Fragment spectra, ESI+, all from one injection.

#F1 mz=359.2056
130.0657 59 C9H8N+
170.0594 19 C9H6N4+•
173.0719 27 C10H9N2O+
188.0821 42 C10H10N3O+
200.0820 17 C11H10N3O+
215.0675 7 C8H11N2O5+
228.0773 100
229.0810 21
230.0929 67 C12H12N3O2+
231.0945 9
-> Best ion formula, uncertain: C14H27N6O5+. A better scan would help confirm this. Estimated probability 0.74. It comes off at 3.8 min.
Candidates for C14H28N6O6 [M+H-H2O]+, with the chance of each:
COCN(CO)c1nc(N(COC)COC)nc(N(COC)COC)n1 (0.30)
other (0.70)

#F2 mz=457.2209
177.0528 43 C8H10NaO3+
198.1154 5
205.0477 5 C9H10NaO4+
209.0787 5
219.0658 15 C12H11O4+
220.0719 100 C10H13NaO4+•
221.0760 12
385.2037 76 C23H29O5+ (CH5NaO2 lost)
386.2065 20
457.2209 35 C24H34NaO7+ (precursor)
-> Tentatively Verrucosidinol, COc1c(C)c(C(C)(O)C(O)C(C)=CC(C)=CC2(C)OC(C)C3(C)OC23)oc(=O)c1C or a related isomer (C24H34O7, [M+Na]+). Estimated probability 0.50. It comes off at 3.9 min.

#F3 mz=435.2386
97.0664 9 C6H9O+
109.1011 12 C8H13+
111.0801 18 C7H11O+
121.1013 10 C9H13+
151.1113 11 C10H15O+
155.0715 42 C8H11O3+
169.0850 8
177.1266 10
197.0808 100
198.0861 15
-> Likely Penicyrone B, COc1c(C)c(C(C)(O)C=C(C)C(O)C(C)=CC2(C)OC(C)C3(C)OC23)oc(=O)c1C or a close isomer (C24H34O7, [M+H]+). Estimated probability 0.71. It comes off at 3.9 min.
Candidates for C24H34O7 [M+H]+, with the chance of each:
Penicyrone B, COc1c(C)c(C(C)(O)C=C(C)C(O)C(C)=CC2(C)OC(C)C3(C)OC23)oc(=O)c1C (0.07)
Verrucosidinol, COc1c(C)c(C(C)(O)C(O)C(C)=CC(C)=CC2(C)OC(C)C3(C)OC23)oc(=O)c1C (0.06)
other (0.87)

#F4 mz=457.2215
123.0413 8
159.0936 7
177.0526 6 C8H10NaO3+
181.0853 6 C8H14NaO3+
185.1064 8
198.1152 10
220.0728 17
382.1922 6
385.2037 100 C23H29O5+ (CH5NaO2 lost)
386.2079 32
-> Best ion formula, uncertain: C24H34NaO7+. Estimated probability 0.68. It comes off at 3.9 min.

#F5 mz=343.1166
109.0660 3 C7H9O+
123.0825 3
133.1003 3
139.0722 3
151.1133 3 C10H15O+
181.0859 2 C10H13O3+
209.0798 3
229.0486 35 C11H10NaO4+
230.0491 5
343.1160 100 C17H20NaO6+ (precursor)
-> [M+Na]+ of C17H20O6, probably mycophenolic acid, COc1c(C)c2c(c(O)c1CC=C(C)CCC(=O)O)C(=O)OC2. Estimated probability 0.71. It comes off at 4.0 min.
Candidates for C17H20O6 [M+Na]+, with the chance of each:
mycophenolic acid, COc1c(C)c2c(c(O)c1CC=C(C)CCC(=O)O)C(=O)OC2 (0.71)
COc1c(C)c2c(c(O)c1CCC1(C)CCC(=O)O1)C(=O)OC2 (0.08)
COc1c(C)c2c(c(O)c1CC=C(C)CCC(=O)O)CC(=O)O2 (0.05)
CC(=CCc1c(O)c2c(c(C)c1CO)COC2=O)CCC(=O)O (0.03)
COc1c(C)c2c(c3c1CCC(C)(CCC(=O)O)O3)C(=O)OC2 (0.03)
other (0.10)

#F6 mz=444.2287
123.0427 8
123.0811 7 C8H11O+
130.0654 100 C9H8N+
131.0519 5
131.0693 10
177.0927 6 C11H13O2+
334.1552 36 C20H20N3O2+
335.1587 8
346.1564 5 C21H20N3O2+ (C6H10O lost)
376.1718 5
-> Likely Puberulin, C=CC(C)(C)C12CC3C(=O)NC(Cc4ccccc4)C(=O)N3C1N(C(C)=O)c1ccccc12 or a close isomer (C27H29N3O3, [M+H]+). Estimated probability 0.73. It comes off at 4.4 min.
Candidates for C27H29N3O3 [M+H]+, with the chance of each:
Puberulin, C=CC(C)(C)C12CC3C(=O)NC(Cc4ccccc4)C(=O)N3C1N(C(C)=O)c1ccccc12 (0.73)
other (0.27)

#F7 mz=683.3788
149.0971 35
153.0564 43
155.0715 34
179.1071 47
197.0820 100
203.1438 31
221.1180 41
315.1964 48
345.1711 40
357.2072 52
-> Small ions: 155.0715 C8H11O3+. Candidate ion formulas, none certain: C39H55O10+ 0.19; C32H60O13P+ 0.15. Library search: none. It comes off at 5.3 min.

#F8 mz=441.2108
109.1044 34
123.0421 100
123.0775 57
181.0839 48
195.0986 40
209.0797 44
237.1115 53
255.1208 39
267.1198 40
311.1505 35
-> Best ion formula, uncertain: C22H33O9+. A better scan would help confirm this. It comes off at 5.9 min.

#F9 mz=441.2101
121.0632 56 C6H10NaO+
123.0416 100
164.0821 73
181.0832 64 C8H14NaO3+
193.0845 45 C9H14NaO3+
197.0758 72
237.1088 93
255.1219 65
267.1184 44
438.4125 45
-> C20H34NaO9+; most likely C20H34O9 as [M+Na]+. No structure assigned. A better scan would help confirm this. Estimated probability 0.73. It comes off at 5.9 min.

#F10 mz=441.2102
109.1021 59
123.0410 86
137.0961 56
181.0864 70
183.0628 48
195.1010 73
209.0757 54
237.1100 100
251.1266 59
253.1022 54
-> Best ion formula, uncertain: C22H33O9+. A better scan would help confirm this. It comes off at 6.0 min.

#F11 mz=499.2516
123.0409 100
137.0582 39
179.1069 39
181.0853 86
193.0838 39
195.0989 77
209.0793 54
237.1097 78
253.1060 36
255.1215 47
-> No confident formula. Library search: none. It comes off at 6.1 min.

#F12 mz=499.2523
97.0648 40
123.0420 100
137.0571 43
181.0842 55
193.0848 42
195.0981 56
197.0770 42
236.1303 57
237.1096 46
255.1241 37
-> No confident formula. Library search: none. It comes off at 6.2 min.

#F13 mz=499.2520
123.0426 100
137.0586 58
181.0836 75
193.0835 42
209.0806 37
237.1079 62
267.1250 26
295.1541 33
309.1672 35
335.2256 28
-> No confident formula. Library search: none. It comes off at 6.2 min.

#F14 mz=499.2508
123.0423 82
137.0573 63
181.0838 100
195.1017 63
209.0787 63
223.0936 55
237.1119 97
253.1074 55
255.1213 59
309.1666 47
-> No confident formula. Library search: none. It comes off at 6.3 min.

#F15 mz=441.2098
123.0419 92
181.0837 100 C8H14NaO3+
193.0831 56 C9H14NaO3+
195.1004 52
197.0786 56
209.0796 75
237.1088 90
255.1218 72
267.1194 72
439.2261 52
-> C20H34NaO9+; most likely C20H34O9 as [M+Na]+. No structure assigned. A better scan would help confirm this. Estimated probability 0.79. It comes off at 6.4 min.

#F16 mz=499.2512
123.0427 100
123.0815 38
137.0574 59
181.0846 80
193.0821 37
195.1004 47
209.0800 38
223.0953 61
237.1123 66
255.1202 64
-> Small ions: 123.0815 C8H11O+. No confident formula. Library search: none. It comes off at 6.5 min.

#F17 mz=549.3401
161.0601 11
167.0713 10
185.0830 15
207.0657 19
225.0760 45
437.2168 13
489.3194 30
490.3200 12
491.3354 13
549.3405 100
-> Neutral losses: C2H4O2 to 489.3194. No confident formula. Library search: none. It comes off at 6.5 min.

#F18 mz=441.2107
123.0434 100
137.0576 34
179.0681 36 C8H12NaO3+
181.0845 41 C8H14NaO3+
183.0631 41 C7H12NaO4+
193.0839 27 C9H14NaO3+
209.0782 55
237.1099 57
251.1259 38 C12H20NaO4+
255.1199 29
-> C20H34NaO9+; most likely C20H34O9 as [M+Na]+. No structure assigned. A better scan would help confirm this. Estimated probability 0.76. It comes off at 6.5 min.

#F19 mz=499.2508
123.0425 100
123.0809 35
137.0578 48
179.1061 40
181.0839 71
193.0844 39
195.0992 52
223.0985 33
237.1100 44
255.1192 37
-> Candidate ion formulas, none certain: C23H40NaO10+ 0.09. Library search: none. It comes off at 6.6 min.

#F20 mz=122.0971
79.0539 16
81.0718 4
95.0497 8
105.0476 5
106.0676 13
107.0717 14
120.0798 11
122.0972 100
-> Best ion formula, uncertain: C8H12N+. A better scan would help confirm this. It comes off at 6.6 min.

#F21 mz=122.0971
79.0545 21 C6H7+ (C2H5N lost)
81.0726 4
92.0466 5
105.0456 12
106.0655 19 C7H8N+ (CH4 lost)
107.0737 18 C7H9N+•
120.0803 15
122.0964 100 C8H12N+ (precursor)
-> C8H12N+; most likely C8H11N as [M+H]+. No structure assigned. Estimated probability 0.88. It comes off at 6.6 min.
Candidates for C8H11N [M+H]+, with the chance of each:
2,4,6-Trimethylpyridine, Cc1cc(C)nc(C)c1 (0.21)
3,5-Xylidine, Cc1cc(C)cc(N)c1 (0.04)
2,3-Xylidine, Cc1cccc(N)c1C (0.03)
2,4-Dimethylaniline, Cc1ccc(N)c(C)c1 (0.03)
other (0.69)

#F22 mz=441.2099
123.0414 100
123.0813 31 C8H11O+
137.0581 35
181.0824 32
209.0786 43
237.1129 36
251.1274 45
255.1206 40
267.1218 30 C12H20NaO5+
311.1460 33 C14H24NaO6+
-> C20H34NaO9+; most likely C20H34O9 as [M+Na]+. No structure assigned. A better scan would help confirm this. Estimated probability 0.80. It comes off at 6.6 min.

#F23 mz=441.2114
121.0640 33 C6H10NaO+
123.0427 100
181.0837 36 C8H14NaO3+
183.0641 28 C7H12NaO4+
193.0847 26 C9H14NaO3+
195.0972 29
209.0787 34
237.1105 50
251.1247 26 C12H20NaO4+
255.1209 35
-> C20H34NaO9+; most likely C20H34O9 as [M+Na]+. No structure assigned. A better scan would help confirm this. Estimated probability 0.76. It comes off at 6.7 min.

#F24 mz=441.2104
121.0634 34 C6H10NaO+
123.0423 100
137.0571 42
181.0833 59 C8H14NaO3+
197.0783 37
209.0790 45
237.1100 58
251.1288 39 C14H19O4+
255.1227 50
439.3393 60
-> C20H34NaO9+; most likely C20H34O9 as [M+Na]+. No structure assigned. A better scan would help confirm this. Estimated probability 0.78. It comes off at 6.7 min.

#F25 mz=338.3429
83.0861 4
93.0720 3
107.0887 4
109.1010 4
121.1030 3
135.1168 5 C10H15+
209.0798 9
256.2646 100 C16H34NO+ (C6H10 lost)
257.2673 15
338.3429 25 C22H44NO+ (precursor)
-> C22H44NO+; most likely C22H43NO as [M+H]+. No structure assigned. Estimated probability 0.80. It comes off at 6.7 min.

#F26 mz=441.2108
121.0636 48 C6H10NaO+
123.0421 100
137.0579 44
181.0827 60
195.1002 37
197.0794 35
209.0788 51
223.0959 40
237.1103 43
255.1214 44
-> C20H34NaO9+; most likely C20H34O9 as [M+Na]+. No structure assigned. A better scan would help confirm this. Estimated probability 0.81. It comes off at 6.7 min.

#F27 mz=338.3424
83.0853 30 C6H11+
95.0871 52 C7H11+
97.1019 30 C7H13+
109.1032 32
111.0803 34 C7H11O+
114.0922 31 C6H12NO+
135.1179 52 C10H15+
209.0789 52
256.2642 100 C16H34NO+ (C6H10 lost)
338.3397 35 C22H44NO+ (precursor)
-> A weak lead: FA 22:1 amide, C22H43NO, [M+H]+. Estimated probability 0.65. It comes off at 6.8 min.

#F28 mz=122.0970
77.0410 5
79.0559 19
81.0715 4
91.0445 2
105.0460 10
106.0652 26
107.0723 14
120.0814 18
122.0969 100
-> Ion formula C8H12N+; adduct and structure open. A better scan would help confirm this. It comes off at 6.9 min.

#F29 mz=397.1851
123.0424 42
123.0826 27
193.0848 70 C9H14NaO3+
207.0998 37 C10H16NaO3+
209.0784 100
211.0970 24 C11H15O4+
237.1128 63
265.1073 27 C12H18NaO5+
267.1221 49
397.1831 28 C18H30NaO8+ (precursor)
-> C18H30NaO8+; most likely C18H30O8 as [M+Na]+. No structure assigned. Estimated probability 0.84. It comes off at 6.9 min.

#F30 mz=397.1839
121.0648 36 C8H9O+
123.0422 100
181.0842 37 C8H14NaO3+
193.0828 41
207.0989 56 C10H16NaO3+
209.0788 81
223.0962 33
237.1083 50
267.1226 61
397.1862 47 C18H30NaO8+ (precursor)
-> C18H30NaO8+; most likely C18H30O8 as [M+Na]+. No structure assigned. A better scan would help confirm this. Estimated probability 0.84. It comes off at 6.9 min.

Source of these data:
Instrument: impact HD
Preparation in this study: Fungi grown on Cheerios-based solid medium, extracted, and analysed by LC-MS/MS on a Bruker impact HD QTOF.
This injection: medium: Cheerios-based medium; run type: medium control; material: fungal culture extract
Study: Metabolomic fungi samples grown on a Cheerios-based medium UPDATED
